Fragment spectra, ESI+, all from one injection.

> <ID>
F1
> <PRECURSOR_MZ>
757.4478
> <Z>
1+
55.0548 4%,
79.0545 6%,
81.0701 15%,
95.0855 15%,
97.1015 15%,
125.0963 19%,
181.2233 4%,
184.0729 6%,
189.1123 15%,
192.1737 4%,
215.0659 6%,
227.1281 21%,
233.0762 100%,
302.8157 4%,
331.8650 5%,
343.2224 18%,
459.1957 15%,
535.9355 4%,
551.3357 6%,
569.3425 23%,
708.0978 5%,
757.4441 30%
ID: Fragments with one fitting formula: 125.0963 C8H13O+, 97.1015 C7H13+, 95.0855 C7H11+, 81.0701 C6H9+, 79.0545 C6H7+. Formula: undetermined. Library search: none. Observed at 7.7 min.

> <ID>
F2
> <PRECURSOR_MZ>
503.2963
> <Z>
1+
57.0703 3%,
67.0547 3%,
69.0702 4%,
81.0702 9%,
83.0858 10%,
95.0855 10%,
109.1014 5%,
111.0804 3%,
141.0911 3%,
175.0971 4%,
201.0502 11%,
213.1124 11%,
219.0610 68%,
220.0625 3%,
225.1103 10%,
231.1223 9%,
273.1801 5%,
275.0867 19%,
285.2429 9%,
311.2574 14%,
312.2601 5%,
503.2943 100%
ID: Fragments with one fitting formula: 109.1014 C8H13+, 95.0855 C7H11+, 83.0858 C6H11+, 81.0702 C6H9+, 69.0702 C5H9+, 57.0703 C4H9+. Formula: undetermined. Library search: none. Observed at 7.7 min.

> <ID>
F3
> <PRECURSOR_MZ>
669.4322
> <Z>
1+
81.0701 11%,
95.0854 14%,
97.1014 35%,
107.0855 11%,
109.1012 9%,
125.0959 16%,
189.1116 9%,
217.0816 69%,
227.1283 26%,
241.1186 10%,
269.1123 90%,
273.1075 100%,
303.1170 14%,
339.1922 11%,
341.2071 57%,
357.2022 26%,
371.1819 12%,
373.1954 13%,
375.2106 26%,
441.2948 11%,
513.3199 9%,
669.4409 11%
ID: Fragments with one fitting formula: 109.1012 C8H13+, 107.0855 C8H11+, 97.1014 C7H13+, 95.0854 C7H11+, 81.0701 C6H9+. Formula: undetermined. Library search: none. Observed at 7.7 min.

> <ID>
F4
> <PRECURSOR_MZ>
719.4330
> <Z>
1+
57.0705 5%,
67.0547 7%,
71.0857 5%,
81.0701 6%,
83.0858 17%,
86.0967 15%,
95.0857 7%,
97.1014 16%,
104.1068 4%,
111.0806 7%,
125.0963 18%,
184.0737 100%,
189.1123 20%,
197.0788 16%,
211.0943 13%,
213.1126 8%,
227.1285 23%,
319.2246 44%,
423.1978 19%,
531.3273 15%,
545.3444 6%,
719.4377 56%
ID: Fragments with one fitting formula: 125.0963 C8H13O+, 111.0806 C7H11O+, 97.1014 C7H13+, 95.0857 C7H11+, 86.0967 C5H12N+, 83.0858 C6H11+, 81.0701 C6H9+, 67.0547 C5H7+. Formula: undetermined. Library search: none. Observed at 7.7 min.

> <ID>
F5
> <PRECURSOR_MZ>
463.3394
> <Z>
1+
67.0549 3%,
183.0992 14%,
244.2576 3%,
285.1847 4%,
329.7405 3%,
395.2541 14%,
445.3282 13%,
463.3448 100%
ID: Mass differences fit H2O to 445.3282. Fragments with one fitting formula: 67.0549 C5H7+. Formula: undetermined. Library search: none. Observed at 7.7 min.

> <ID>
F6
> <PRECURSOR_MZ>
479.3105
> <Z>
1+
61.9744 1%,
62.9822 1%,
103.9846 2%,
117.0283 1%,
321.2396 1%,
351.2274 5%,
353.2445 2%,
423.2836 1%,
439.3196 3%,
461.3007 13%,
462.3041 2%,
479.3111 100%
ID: Mass differences fit H2O to 461.3007. Formula candidates: C26H43N2O6+ 0.81. If right, neutral C26H42N2O6, [M+H]+. Assuming C26H43N2O6+: fragments: 461.3007 C26H41N2O5+, 423.2836 C23H39N2O5+, 353.2445 C19H33N2O4+, 351.2274 C19H31N2O4+, 321.2396 C15H33N2O5+. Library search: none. Observed at 7.7 min.

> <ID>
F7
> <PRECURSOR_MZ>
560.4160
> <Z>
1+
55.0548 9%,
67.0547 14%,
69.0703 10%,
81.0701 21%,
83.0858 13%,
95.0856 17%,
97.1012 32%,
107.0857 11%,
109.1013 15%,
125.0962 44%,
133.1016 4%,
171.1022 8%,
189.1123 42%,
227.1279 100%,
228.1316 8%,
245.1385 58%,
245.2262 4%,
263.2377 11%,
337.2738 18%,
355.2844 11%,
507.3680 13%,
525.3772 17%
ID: Best ion formula, uncertain: C30H58NO8+. Observed at 7.7 min.
Peak formulas, by exact mass: 525.3772: C30H53O7+ loss of H2O + NH3 | 507.3680: C30H51O6+ loss of 2 H2O + NH3 | 355.2844: C21H39O4+ | 337.2738: C21H37O3+ | 263.2377: C18H31O+ | 245.2262: C18H29+ | 245.1385: C12H21O5+ | 227.1279: C12H19O4+ | 189.1123: C9H17O4+ | 171.1022: C9H15O3+ | 125.0962: C8H13O+ | 109.1013: C8H13+ | 107.0857: C8H11+ | 97.1012: C7H13+ | 95.0856: C7H11+ | 83.0858: C6H11+ | 81.0701: C6H9+ | 69.0703: C5H9+ | 67.0547: C5H7+ | 55.0548: C4H7+

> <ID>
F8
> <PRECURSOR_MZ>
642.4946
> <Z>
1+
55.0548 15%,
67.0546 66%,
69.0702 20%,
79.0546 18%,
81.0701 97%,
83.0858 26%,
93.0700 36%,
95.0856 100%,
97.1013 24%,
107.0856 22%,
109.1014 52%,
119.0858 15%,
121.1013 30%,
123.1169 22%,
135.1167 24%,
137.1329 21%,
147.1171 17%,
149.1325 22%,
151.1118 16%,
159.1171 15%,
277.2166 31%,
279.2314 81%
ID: Formula candidates: C36H68NO8+ 0.79. Assuming C36H68NO8+: fragments: 279.2314 C18H31O2+, 277.2166 C18H29O2+, 159.1171 C12H15+, 151.1118 C10H15O+, 149.1325 C11H17+, 147.1171 C11H15+, 137.1329 C10H17+, 135.1167 C10H15+, 123.1169 C9H15+, 121.1013 C9H13+, 119.0858 C9H11+, 109.1014 C8H13+, 107.0856 C8H11+, 97.1013 C7H13+, 95.0856 C7H11+, 93.0700 C7H9+, 83.0858 C6H11+, 81.0701 C6H9+, 79.0546 C6H7+, 69.0702 C5H9+, 67.0546 C5H7+, 55.0548 C4H7+. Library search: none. Observed at 7.7 min.
